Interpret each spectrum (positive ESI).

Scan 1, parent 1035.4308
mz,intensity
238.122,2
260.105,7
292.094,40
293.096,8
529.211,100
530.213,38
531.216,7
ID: Composition C64H60N4NaO8+; not identified further. Some main peaks are unassigned, so the spectrum may be mixed. Retention 7.7 min.

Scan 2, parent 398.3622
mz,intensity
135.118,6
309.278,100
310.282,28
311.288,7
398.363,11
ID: Tentatively CCCCCCCCC=CCCCCCCCC(=O)OCC[N+](C)(C)CCO or a related isomer (C24H48NO3, [M]+). Confidence 0.58. Retention 8.1 min.
Ranked candidates for C24H48NO3 [M]+: CCCCCCCCC=CCCCCCCCC(=O)OCC[N+](C)(C)CCO 0.58; not listed 0.42
Annotated peaks: 135.118 C10H15+; 309.278 C20H37O2+ loss of C4H11NO; 398.363 C24H48NO3+ precursor

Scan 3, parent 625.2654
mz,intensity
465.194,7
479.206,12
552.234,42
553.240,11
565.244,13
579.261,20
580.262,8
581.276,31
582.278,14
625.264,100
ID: C35H37N4O7+; most likely C35H36N4O7 as [M+H]+. No structure assigned. Likely class: Tetrapyrroles and derivatives. Confidence 0.86. Retention 8.3 min.
Annotated peaks: 552.234 C34H34NO6+ loss of CH3N3O; 565.244 C33H33N4O5+ loss of C2H4O2; 579.261 C34H35N4O5+ loss of CH2O2; 581.276 C34H37N4O5+ loss of CO2; 625.264 C35H37N4O7+ precursor

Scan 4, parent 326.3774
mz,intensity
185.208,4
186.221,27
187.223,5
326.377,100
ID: Tentatively Didecyl-dimethylammonium, CCCCCCCCCC[N+](C)(C)CCCCCCCCCC or a related isomer (C22H48N, [M]+). Confidence 0.68. Retention 8.4 min.
Ranked candidates for C22H48N [M]+: Didecyl-dimethylammonium, CCCCCCCCCC[N+](C)(C)CCCCCCCCCC 0.68; not listed 0.32
Annotated peaks: 186.221 C12H28N+; 326.377 C22H48N+ precursor

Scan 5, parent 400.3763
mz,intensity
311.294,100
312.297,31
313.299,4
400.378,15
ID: Tentatively 2-hydroxyethyl-dimethyl-(2-octadecanoyloxyethyl)azanium, CCCCCCCCCCCCCCCCCC(=O)OCC[N+](C)(C)CCO or a related isomer (C24H50NO3, [M]+). Confidence 0.59. Retention 8.6 min.
Ranked candidates for C24H50NO3 [M]+: 2-hydroxyethyl-dimethyl-(2-octadecanoyloxyethyl)azanium, CCCCCCCCCCCCCCCCCC(=O)OCC[N+](C)(C)CCO 0.59; not listed 0.41
Annotated peaks: 311.294 C20H39O2+ loss of C4H11NO; 400.378 C24H50NO3+ precursor

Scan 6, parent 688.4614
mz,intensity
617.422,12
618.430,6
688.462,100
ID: C35H63N5NaO7+; most likely C35H63N5O7 as [M+Na]+. No structure assigned. Likely class: Peptidomimetics. A better scan would help confirm this. Confidence 0.87. Retention 8.8 min.
Ranked candidates for C35H63N5O7 [M+Na]+: CCCCCCCC(C)CC(C)C1OC(=O)C(C)NC(=O)C(C)NC(=O)C(CC(C)C)NC(=O)C(C(C)C)NC(=O)CNC(=O)C1C (in silico) 0.11; CC(C)CCCCC(C)(C)CCCC1CC(=O)NCC(=O)NC(C(C)C)C(=O)NC(CC(C)C)C(=O)NC(C)C(=O)NC(C)C(=O)O1 0.06; not listed 0.83

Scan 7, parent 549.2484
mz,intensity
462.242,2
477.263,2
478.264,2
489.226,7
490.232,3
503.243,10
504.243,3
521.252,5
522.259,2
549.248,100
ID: Tentative formulas, best first: C24H41N2O10S+ (score 0.10, explains 91%). Neutral losses: CO to 521.252, CH2O2 to 503.243, C2H4O2 to 489.226. Retention 10.3 min.

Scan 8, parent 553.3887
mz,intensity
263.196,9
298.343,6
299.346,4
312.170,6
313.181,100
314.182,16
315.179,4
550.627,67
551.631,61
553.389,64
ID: Best ion formula, uncertain: C30H58NaO5S+. Retention 12.3 min.

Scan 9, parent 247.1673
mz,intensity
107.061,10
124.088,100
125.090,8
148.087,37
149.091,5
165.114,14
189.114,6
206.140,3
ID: Best ion formula, uncertain: C12H19N6+. Confidence 0.74. Retention 14.2 min.
Annotated peaks: 107.061 C6H7N2+; 124.088 C6H10N3+; 148.087 C8H10N3+ loss of C4H9N3; 165.114 C8H13N4+ loss of C4H6N2; 189.114 C10H13N4+ loss of C2H6N2

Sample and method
Source given for the study: Homo sapiens
MS platform: maXis
Project: Mattress Dust
Repository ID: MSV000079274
